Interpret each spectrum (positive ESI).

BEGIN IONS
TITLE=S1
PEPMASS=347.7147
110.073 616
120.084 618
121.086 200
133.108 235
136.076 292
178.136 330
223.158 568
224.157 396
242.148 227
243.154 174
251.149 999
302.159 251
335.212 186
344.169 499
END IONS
Unassigned. RT = 223 s

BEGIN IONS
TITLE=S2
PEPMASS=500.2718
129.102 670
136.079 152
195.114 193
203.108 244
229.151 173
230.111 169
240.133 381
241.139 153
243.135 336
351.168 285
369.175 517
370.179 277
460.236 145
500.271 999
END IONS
Unknown. RT = 169 s

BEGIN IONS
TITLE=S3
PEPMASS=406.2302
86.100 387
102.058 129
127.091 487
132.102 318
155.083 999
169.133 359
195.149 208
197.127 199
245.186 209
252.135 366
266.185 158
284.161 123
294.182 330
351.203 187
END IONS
Unassigned. RT = 232 s

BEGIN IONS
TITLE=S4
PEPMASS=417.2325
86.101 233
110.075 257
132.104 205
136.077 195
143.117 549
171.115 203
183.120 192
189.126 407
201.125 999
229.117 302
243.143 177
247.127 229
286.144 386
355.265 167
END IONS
Tentative composition C18H33N4O7+. The call may need more than this one scan. RT = 212 s.
Peak assignments: 136.077 C8H10NO+; 143.117 C7H15N2O+; 171.115 C13H15+; 189.126 C13H17O+; 229.117 C10H17N2O4+; 243.143 C10H19N4O3+; 247.127 C10H19N2O5+; 286.144 C17H20NO3+

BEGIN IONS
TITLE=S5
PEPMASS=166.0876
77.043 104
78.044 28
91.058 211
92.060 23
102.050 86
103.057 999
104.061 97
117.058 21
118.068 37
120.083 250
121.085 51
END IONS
Tentative composition C9H12NO2+. Much of the strong signal is not assigned to this ion. RT = 32 s

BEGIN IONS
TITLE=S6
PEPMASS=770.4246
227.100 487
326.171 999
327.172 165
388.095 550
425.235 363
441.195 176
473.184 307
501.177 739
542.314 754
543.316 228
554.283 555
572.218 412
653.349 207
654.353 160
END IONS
Likely formula C35H59N7O12 ([M+H]+, ion C35H60N7O12+). RT = 229 s.
Peak assignments: 501.177 C20H29N4O11+; 554.283 C25H40N5O9+; 572.218 C23H34N5O12+

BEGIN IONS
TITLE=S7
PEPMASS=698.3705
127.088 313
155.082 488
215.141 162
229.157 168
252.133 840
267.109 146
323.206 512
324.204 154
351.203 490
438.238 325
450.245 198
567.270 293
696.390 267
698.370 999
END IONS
Tentative composition C31H52N7O11+. This scan alone may not settle the call. RT = 199 s.
Peak assignments: 127.088 C6H11N2O+; 155.082 C7H11N2O2+; 252.133 C12H18N3O3+; 698.370 C31H52N7O11+ precursor

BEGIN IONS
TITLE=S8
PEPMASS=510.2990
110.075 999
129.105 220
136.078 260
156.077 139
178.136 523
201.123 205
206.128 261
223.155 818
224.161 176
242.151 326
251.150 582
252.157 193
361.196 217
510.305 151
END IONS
Likely formula C23H39N7O6 ([M+H]+, ion C23H40N7O6+). RT = 191 s.
Peak assignments: 156.077 C6H10N3O2+; 201.123 C9H17N2O3+; 206.128 C11H16N3O+; 361.196 C17H25N6O3+; 510.305 C23H40N7O6+ precursor

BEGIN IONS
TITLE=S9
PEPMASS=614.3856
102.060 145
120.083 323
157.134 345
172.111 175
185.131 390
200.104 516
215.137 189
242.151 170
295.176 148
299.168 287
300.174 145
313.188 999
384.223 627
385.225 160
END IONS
Likely formula C28H51N7O8 ([M+H]+, ion C28H52N7O8+). Likely class: Carboxylic acids and derivatives. This scan alone may not settle the call. RT = 216 s.
Peak assignments: 157.134 C8H17N2O+; 172.111 C12H14N+; 185.131 C14H17+

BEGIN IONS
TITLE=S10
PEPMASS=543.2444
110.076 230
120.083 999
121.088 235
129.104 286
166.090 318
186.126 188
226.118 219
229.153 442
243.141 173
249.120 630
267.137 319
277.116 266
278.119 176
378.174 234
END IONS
Likely formula C27H34N4O8 ([M+H]+, ion C27H35N4O8+). This scan alone may not settle the call. RT = 216 s.
Peak assignments: 186.126 C13H16N+; 226.118 C10H16N3O3+; 229.153 C11H21N2O3+; 249.120 C8H17N4O5+; 267.137 C18H19O2+; 278.119 C18H16NO2+

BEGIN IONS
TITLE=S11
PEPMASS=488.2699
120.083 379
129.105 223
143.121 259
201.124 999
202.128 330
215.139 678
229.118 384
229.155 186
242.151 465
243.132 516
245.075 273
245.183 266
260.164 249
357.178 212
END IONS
Likely formula C21H37N5O8 ([M+H]+, ion C21H38N5O8+). This scan alone may not settle the call. RT = 208 s.
Peak assignments: 201.124 C9H17N2O3+; 215.139 C10H19N2O3+; 229.118 C10H17N2O4+; 229.155 C11H21N2O3+; 243.132 C11H19N2O4+; 245.183 C12H25N2O3+; 260.164 C16H22NO2+

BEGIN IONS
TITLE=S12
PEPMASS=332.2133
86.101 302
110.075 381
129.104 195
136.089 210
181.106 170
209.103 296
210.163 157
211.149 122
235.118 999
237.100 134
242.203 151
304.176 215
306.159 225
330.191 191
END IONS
Fragments with one fitting formula: 129.104 C6H13N2O+. RT = 213 s

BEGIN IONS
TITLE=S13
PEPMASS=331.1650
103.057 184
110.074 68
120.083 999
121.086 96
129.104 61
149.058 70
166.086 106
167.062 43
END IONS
Tentative composition C16H24N2NaO4+. This scan alone may not settle the call. Much of the strong signal is not assigned to this ion. RT = 35 s

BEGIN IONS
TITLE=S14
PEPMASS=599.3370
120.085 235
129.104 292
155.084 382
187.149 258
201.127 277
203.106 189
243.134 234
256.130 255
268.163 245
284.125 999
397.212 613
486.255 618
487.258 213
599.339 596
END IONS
Likely formula C27H46N6O9 ([M+H]+, ion C27H47N6O9+). This scan alone may not settle the call. RT = 198 s.
Peak assignments: 129.104 C6H13N2O+; 155.084 C12H11+; 187.149 C14H19+; 201.127 C14H17O+; 203.106 C13H15O2+; 599.339 C27H47N6O9+ precursor

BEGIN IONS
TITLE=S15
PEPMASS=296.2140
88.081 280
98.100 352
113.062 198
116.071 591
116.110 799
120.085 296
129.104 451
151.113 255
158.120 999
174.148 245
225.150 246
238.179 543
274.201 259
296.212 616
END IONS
No annotation. RT = 185 s

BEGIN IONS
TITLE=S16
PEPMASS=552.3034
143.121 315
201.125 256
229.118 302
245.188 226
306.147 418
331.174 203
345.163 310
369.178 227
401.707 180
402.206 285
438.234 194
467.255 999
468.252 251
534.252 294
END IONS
Tentative composition C26H42N5O8+. This scan alone may not settle the call. RT = 219 s.
Peak assignments: 229.118 C10H17N2O4+; 306.147 C15H20N3O4+; 345.163 C15H25N2O7+; 369.178 C16H25N4O6+

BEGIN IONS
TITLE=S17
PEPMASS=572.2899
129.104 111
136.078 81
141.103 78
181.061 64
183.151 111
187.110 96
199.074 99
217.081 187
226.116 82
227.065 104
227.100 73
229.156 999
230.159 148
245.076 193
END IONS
Likely formula C25H41N5O10 ([M+H]+, ion C25H42N5O10+). This scan alone may not settle the call. RT = 196 s.
Peak assignments: 141.103 C7H13N2O+; 181.061 C8H9N2O3+; 183.151 C10H19N2O+; 199.074 C13H11O2+; 217.081 C8H13N2O5+; 227.065 C9H11N2O5+; 245.076 C9H13N2O6+

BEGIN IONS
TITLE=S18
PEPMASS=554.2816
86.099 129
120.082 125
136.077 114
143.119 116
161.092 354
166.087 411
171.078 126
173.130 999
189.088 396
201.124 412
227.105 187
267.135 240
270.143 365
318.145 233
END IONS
Likely formula C25H39N5O9 ([M+H]+, ion C25H40N5O9+). RT = 205 s.
Peak assignments: 136.077 C8H10NO+; 143.119 C7H15N2O+; 161.092 C6H13N2O3+; 166.087 C9H12NO2+; 173.130 C8H17N2O2+; 189.088 C7H13N2O4+; 201.124 C9H17N2O3+; 227.105 C15H15O2+; 270.143 C12H20N3O4+; 318.145 C16H20N3O4+

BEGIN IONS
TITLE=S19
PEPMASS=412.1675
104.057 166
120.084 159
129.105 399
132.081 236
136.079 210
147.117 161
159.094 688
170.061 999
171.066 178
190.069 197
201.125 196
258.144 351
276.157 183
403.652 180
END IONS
Fragments with one fitting formula: 147.117 C11H15+. RT = 178 s

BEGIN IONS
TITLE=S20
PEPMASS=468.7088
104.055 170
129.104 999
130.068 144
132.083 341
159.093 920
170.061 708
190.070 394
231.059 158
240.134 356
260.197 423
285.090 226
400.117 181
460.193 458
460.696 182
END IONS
Not annotated. RT = 210 s

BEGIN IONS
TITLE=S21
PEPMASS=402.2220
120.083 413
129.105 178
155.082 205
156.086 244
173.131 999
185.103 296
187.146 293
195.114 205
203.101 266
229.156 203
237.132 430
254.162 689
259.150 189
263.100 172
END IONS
Tentative composition C18H32N3O7+. This scan alone may not settle the call. RT = 207 s.
Peak assignments: 155.082 C7H11N2O2+; 173.131 C13H17+; 187.146 C14H19+; 195.114 C10H15N2O2+; 203.101 C8H15N2O4+; 237.132 C10H21O6+

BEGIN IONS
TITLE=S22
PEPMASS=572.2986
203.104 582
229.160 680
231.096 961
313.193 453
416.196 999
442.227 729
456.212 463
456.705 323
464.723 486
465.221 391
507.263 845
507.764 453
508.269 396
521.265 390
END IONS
Ranked ion formulas (unconfirmed): C28H47NO9P+, score 0.11. RT = 185 s

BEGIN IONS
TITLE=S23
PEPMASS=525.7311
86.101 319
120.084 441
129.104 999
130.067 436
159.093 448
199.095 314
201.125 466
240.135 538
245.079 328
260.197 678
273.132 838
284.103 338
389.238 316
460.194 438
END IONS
No confident match or formula. RT = 221 s

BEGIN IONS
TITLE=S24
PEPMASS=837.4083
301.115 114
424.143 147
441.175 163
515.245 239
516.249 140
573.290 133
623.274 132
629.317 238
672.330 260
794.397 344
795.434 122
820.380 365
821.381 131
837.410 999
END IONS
Precursor loses NH3 to 820.380, HNCO to 794.397. RT = 199 s

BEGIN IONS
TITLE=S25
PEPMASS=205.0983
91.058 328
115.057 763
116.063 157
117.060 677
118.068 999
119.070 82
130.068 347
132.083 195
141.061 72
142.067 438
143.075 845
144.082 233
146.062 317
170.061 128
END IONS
Tentative composition C11H13N2O2+. This scan alone may not settle the call. Much of the strong signal is not assigned to this ion. RT = 40 s

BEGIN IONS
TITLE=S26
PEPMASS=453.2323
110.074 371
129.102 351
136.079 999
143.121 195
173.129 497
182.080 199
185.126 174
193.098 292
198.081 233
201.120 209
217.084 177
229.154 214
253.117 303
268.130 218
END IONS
Tentative composition C21H33N4O7+. This scan alone may not settle the call. RT = 176 s.
Peak assignments: 129.102 C6H13N2O+; 173.129 C8H17N2O2+; 182.080 C9H12NO3+; 185.126 C9H17N2O2+; 193.098 C10H13N2O2+; 229.154 C11H21N2O3+; 253.117 C12H17N2O4+; 268.130 C12H18N3O4+

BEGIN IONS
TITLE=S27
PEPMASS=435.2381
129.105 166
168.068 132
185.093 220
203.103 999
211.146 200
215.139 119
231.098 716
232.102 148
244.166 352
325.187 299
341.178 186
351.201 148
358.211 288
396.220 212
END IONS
Unassigned. RT = 169 s

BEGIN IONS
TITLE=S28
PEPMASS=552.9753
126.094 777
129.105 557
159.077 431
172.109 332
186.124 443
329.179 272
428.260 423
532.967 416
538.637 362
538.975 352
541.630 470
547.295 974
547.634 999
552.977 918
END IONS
Precursor loses HF to 532.967. RT = 161 s

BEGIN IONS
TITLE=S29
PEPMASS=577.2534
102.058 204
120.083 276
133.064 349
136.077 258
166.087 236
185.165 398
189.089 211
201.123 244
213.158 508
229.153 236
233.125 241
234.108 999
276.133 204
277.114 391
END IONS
Tentative composition C25H38N4NaO10+. This ion alone may not settle the call. RT = 195 s.
Peak assignments: 133.064 C9H9O+; 136.077 C8H10NO+; 166.087 C9H12NO2+; 185.165 C10H21N2O+

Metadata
Organism: Homo sapiens
Mass spectrometer: maXis
Study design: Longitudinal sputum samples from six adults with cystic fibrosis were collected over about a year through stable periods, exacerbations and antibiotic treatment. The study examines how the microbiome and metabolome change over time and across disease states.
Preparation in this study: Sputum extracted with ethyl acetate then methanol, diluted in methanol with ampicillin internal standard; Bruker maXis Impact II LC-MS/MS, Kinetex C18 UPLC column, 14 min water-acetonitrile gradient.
Extract: ethyl acetate and methanol
Clinical group: cystic fibrosis
Method: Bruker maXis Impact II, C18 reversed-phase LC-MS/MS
Material: sputum
Title: Longitudinal CF Sputum Samples
